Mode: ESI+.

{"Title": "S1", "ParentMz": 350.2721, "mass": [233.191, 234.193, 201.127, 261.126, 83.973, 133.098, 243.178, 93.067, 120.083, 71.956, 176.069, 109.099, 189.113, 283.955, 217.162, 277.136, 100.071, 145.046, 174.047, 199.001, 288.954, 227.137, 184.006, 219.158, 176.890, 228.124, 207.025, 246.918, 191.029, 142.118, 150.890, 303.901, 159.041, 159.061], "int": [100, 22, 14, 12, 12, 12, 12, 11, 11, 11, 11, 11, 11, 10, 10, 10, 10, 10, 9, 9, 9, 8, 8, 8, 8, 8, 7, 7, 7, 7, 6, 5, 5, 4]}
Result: Tentative composition C21H36NO3+. A better scan would help confirm this. Much of the strong signal is not assigned to this ion. Elutes at 304 s.

{"Title": "S2", "ParentMz": 795.3354, "mass": [409.163, 410.166, 411.175, 290.334, 327.188, 248.272, 133.084, 561.284, 383.975, 359.251, 421.952, 414.157, 265.972, 409.309, 562.669, 420.810, 546.733, 733.014, 774.072, 518.255, 412.181, 428.951, 136.056, 618.917, 483.079, 470.285, 682.312, 177.051, 417.842, 198.015, 440.790, 507.702, 615.835, 365.123, 409.221, 121.067], "int": [100, 31, 10, 10, 10, 9, 9, 9, 9, 9, 8, 8, 8, 8, 8, 8, 8, 8, 8, 7, 7, 7, 7, 7, 7, 7, 7, 6, 6, 6, 6, 6, 6, 6, 6, 6], "annotation": ["", "", "", "", "", "", "", "", "", "C21H36NaO3+", "", "", "", "", "", "", "", "", "", "", "", "", "", "", "", "", "", "C8H10NaO3+", "", "", "", "", "", "", "", ""]}
Result: Tentative composition C44H52NaO12+. This ion alone may not settle the call. Confidence 0.71. Elutes at 338 s.

{"Title": "S3", "ParentMz": 803.6633, "mass": [184.074, 600.491, 758.691, 493.179, 651.042, 135.112, 768.452, 185.079, 662.631, 702.996, 660.596, 327.073, 511.908, 545.349, 104.108, 124.992, 287.142, 661.608, 335.230, 171.137, 220.957, 616.629, 780.561, 120.964, 308.294, 436.049, 450.318, 614.277, 223.054, 296.240, 399.313, 437.195, 489.214, 258.124, 264.273, 601.110], "int": [100, 12, 11, 10, 9, 9, 9, 9, 8, 8, 8, 8, 8, 8, 8, 8, 8, 7, 7, 7, 7, 7, 7, 7, 7, 7, 7, 7, 7, 7, 7, 7, 7, 7, 7, 7], "annotation": ["", "", "", "", "", "C5H15N2O2+", "", "", "", "", "", "", "", "", "C5H14NO+", "", "", "", "C19H31N2O3+", "C10H19O2+", "", "", "", "", "C20H38NO+", "", "", "", "", "", "", "", "", "C12H21NO3P+", "", ""]}
Result: Tentative composition C45H92N2O7P+. Confidence 0.75. Elutes at 418 s.

{"Title": "S4", "ParentMz": 782.5678, "mass": [184.074, 782.574, 146.980, 171.101, 321.151, 527.323, 721.465, 186.075, 577.505, 578.538, 129.056, 565.445, 569.205, 339.220, 383.956, 160.037, 627.322, 530.372, 649.106, 604.982, 706.210, 399.051, 695.030, 682.151, 421.177, 496.022, 739.482, 422.263, 260.949, 268.064, 577.004, 657.219, 768.166, 485.261, 467.204, 642.594], "int": [100, 30, 29, 14, 14, 14, 14, 13, 13, 12, 12, 12, 12, 12, 12, 11, 11, 11, 11, 11, 10, 10, 10, 10, 10, 10, 10, 9, 9, 9, 9, 9, 9, 9, 9, 9], "annotation": ["", "C44H81NO8P+ precursor", "", "C9H15O3+", "", "", "", "C8H12NO4+", "", "", "C6H9O3+", "", "", "", "", "C2H11NO5P+", "", "", "", "", "", "", "", "", "", "", "", "", "", "", "", "", "", "C25H42O7P+", "", ""]}
Result: Probably PC 36:4, C44H80NO8P, as [M+H]+. Confidence 0.75. Elutes at 424 s.

{"Title": "S5", "ParentMz": 692.5536, "mass": [184.073, 551.513, 552.506, 177.090, 185.077, 123.119, 106.064, 549.342, 175.081, 243.224, 176.999, 551.359, 95.080, 121.104, 367.184, 436.286, 124.078, 99.047, 112.072, 239.239, 520.503, 124.996, 312.047, 140.063, 204.086, 311.380, 362.291, 104.100, 237.109, 264.272, 690.445, 692.550, 393.200, 449.353, 659.422, 186.075], "int": [100, 20, 19, 15, 11, 11, 11, 10, 10, 10, 9, 9, 9, 9, 9, 9, 9, 9, 9, 9, 8, 8, 8, 8, 8, 8, 8, 8, 8, 8, 8, 8, 7, 7, 7, 7], "annotation": ["", "", "", "C11H13O2+", "", "", "C7H8N+", "", "", "", "", "", "", "", "C16H32O7P+", "", "", "", "", "", "C34H66NO2+", "", "", "", "", "", "", "", "C13H17O4+", "", "", "C38H79NO7P+ precursor", "", "", "", ""]}
Result: Likely formula C38H78NO7P ([M+H]+, ion C38H79NO7P+). Likely class: Glycerophospholipids. A better scan would help confirm this. Confidence 0.79. Elutes at 565 s.

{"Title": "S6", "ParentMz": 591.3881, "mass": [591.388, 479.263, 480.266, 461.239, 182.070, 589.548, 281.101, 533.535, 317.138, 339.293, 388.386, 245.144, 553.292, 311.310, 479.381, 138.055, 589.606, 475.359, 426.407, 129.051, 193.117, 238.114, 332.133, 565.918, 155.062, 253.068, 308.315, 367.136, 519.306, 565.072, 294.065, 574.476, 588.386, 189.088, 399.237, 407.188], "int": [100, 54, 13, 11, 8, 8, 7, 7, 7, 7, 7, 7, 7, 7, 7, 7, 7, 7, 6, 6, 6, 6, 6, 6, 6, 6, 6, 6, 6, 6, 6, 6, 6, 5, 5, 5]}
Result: Tentative composition C34H55O8+. A better scan would help confirm this. Elutes at 577 s.

{"Title": "S7", "ParentMz": 560.3929, "mass": [560.395, 179.071, 558.378, 197.081, 151.074, 503.330, 448.268, 449.271, 446.253, 239.090, 451.225, 236.126, 153.093, 133.062, 181.085, 391.215, 134.003, 238.133, 331.189, 146.072, 189.088, 237.121, 520.230, 121.021, 159.088, 470.828, 178.100, 369.313, 517.382, 199.097, 180.075, 229.116, 441.316, 175.074, 217.141, 319.031], "int": [100, 83, 52, 52, 36, 33, 32, 29, 28, 27, 25, 24, 21, 18, 18, 14, 13, 13, 13, 12, 11, 11, 11, 11, 11, 11, 11, 10, 10, 10, 10, 10, 10, 10, 10, 10], "annotation": ["C31H55NNaO6+ precursor", "C10H11O3+", "", "C10H13O4+", "C9H11O2+", "C28H48NaO6+", "C23H39NNaO6+", "", "C23H37NNaO6+", "C12H15O5+", "", "", "", "C7H10NaO+", "C10H13O3+", "", "", "", "C18H28NaO4+", "", "C10H14NaO2+", "", "", "", "", "", "", "", "C30H54NaO5+", "C10H15O4+", "", "", "", "C11H11O2+", "C11H21O4+", ""]}
Result: Tentative composition C31H55NNaO6+. A better scan would help confirm this. Confidence 0.69. Elutes at 577 s.

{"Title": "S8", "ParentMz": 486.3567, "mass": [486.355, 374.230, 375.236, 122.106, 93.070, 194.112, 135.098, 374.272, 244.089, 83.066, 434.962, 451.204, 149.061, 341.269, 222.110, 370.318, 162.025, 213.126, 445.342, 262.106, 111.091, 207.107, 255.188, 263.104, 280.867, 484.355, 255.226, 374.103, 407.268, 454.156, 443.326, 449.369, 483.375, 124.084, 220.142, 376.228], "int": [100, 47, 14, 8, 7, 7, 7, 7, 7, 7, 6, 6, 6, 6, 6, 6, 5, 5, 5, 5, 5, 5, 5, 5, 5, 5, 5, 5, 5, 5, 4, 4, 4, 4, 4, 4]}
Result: Tentative composition C28H49NNaO4+. This ion alone may not settle the call. Elutes at 593 s.

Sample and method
Organism listed for the study: Homo sapiens
Instrument: maXis
Preparation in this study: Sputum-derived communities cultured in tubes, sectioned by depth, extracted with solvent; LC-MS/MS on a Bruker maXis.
Sample: material: sputum culture section
Dataset: 3D WinCF Tubes
